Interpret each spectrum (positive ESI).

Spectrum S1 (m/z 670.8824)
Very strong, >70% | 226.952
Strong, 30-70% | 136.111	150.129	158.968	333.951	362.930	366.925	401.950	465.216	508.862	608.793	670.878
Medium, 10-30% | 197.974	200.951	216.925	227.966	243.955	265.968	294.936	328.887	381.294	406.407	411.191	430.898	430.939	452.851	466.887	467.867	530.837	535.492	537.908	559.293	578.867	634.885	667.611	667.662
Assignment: Likely inorganic or metal-containing ion. (p = 0.65). Retention time: 10.5 min.

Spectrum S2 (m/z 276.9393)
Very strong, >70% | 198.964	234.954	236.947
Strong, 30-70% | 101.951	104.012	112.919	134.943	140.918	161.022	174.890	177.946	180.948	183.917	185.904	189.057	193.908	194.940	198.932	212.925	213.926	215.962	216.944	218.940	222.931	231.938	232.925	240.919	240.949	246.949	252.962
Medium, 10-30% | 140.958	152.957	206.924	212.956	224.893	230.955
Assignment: Likely inorganic or metal-containing ion. (p = 0.65). Retention time: 13.6 min.

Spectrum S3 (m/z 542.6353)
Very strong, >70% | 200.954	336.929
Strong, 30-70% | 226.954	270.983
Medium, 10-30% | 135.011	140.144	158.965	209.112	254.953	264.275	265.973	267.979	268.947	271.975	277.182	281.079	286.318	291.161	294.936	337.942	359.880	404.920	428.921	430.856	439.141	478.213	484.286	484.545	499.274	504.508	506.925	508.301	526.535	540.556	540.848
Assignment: Likely inorganic or metal-containing ion. (p = 0.65). Retention time: 11.0 min.

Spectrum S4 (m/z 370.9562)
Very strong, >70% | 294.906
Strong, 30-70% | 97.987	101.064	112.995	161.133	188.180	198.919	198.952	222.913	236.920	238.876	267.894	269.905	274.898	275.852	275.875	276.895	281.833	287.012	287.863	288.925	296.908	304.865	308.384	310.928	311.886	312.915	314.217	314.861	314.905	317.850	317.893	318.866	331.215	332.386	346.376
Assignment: Likely inorganic or metal-containing ion. (p = 0.65). Retention time: 13.7 min.

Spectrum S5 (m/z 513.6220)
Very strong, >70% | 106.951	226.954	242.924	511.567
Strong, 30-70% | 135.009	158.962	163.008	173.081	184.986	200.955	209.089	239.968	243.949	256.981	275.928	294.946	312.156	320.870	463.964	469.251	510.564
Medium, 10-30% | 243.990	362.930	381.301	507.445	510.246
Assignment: Likely inorganic or metal-containing ion. (p = 0.65). Retention time: 10.8 min.

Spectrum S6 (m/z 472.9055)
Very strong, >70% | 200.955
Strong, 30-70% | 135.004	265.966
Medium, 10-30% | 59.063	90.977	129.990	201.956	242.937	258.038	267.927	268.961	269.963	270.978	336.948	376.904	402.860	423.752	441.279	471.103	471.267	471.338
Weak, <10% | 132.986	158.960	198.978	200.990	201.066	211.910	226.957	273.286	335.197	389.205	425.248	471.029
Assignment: Likely inorganic or metal-containing ion. (p = 0.65). Retention time: 10.4 min.

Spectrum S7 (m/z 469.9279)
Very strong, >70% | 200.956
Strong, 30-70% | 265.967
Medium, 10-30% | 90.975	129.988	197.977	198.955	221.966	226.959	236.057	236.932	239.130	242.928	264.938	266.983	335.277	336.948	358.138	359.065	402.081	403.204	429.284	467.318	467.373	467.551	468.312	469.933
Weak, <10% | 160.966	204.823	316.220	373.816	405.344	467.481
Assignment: Likely inorganic or metal-containing ion. (p = 0.65). Retention time: 11.1 min.

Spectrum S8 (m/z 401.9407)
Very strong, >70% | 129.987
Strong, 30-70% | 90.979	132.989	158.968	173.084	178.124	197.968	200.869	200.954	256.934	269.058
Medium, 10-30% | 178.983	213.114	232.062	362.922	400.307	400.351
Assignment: Likely inorganic or metal-containing ion. (p = 0.65). Retention time: 11.6 min.

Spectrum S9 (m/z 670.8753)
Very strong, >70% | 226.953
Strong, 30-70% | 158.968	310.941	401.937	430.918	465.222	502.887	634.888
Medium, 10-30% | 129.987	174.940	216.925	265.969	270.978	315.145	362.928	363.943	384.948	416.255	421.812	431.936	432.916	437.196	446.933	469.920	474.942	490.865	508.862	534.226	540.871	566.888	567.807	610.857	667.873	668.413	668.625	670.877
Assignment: Likely inorganic or metal-containing ion. (p = 0.65). Retention time: 11.7 min.

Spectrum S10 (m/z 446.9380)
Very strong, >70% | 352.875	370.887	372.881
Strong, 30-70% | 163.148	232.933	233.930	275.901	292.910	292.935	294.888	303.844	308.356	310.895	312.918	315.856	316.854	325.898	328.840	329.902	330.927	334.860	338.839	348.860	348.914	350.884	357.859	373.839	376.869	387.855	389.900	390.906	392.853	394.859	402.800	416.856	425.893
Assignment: Likely inorganic or metal-containing ion. (p = 0.65). Retention time: 13.7 min.

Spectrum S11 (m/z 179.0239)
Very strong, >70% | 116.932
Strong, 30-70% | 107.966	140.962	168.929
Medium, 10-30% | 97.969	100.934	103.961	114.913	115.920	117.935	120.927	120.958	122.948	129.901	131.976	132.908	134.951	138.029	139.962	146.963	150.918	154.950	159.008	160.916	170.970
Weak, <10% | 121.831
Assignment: Likely inorganic or metal-containing ion. (p = 0.65). Retention time: 13.5 min.

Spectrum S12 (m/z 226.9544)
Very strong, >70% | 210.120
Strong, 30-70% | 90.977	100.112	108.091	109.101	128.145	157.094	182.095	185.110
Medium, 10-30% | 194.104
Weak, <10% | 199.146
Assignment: Not annotated. Retention time: 12.4 min.

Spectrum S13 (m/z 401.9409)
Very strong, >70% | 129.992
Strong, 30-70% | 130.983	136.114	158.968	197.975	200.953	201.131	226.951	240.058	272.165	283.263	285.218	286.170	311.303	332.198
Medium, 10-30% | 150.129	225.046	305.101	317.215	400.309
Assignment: No annotation. Retention time: 12.9 min.

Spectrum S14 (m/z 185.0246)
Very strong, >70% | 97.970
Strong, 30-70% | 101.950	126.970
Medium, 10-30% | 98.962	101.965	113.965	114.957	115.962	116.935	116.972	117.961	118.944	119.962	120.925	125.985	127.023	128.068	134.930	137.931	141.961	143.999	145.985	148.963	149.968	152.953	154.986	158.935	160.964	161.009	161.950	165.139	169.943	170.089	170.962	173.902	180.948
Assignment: Likely inorganic or metal-containing ion. (p = 0.65). Retention time: 13.4 min.

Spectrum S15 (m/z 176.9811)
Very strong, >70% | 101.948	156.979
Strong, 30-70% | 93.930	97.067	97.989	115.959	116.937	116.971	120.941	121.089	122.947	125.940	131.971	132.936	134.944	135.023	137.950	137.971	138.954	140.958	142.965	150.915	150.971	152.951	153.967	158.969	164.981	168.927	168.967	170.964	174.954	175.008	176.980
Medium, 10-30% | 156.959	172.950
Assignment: Likely inorganic or metal-containing ion. (p = 0.65). Retention time: 13.5 min.

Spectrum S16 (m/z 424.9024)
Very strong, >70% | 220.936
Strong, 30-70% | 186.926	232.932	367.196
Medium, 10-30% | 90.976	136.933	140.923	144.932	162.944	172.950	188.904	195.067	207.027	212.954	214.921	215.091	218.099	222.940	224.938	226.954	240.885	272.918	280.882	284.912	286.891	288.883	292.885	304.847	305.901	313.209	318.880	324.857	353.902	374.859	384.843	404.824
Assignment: Likely inorganic or metal-containing ion. (p = 0.65). Retention time: 13.2 min.

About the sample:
Organism: Homo sapiens
Acquired on: maXis
Preparation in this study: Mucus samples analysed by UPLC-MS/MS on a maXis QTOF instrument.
This injection: material: sinus mucus
Dataset: CF sinusitis samples
Repository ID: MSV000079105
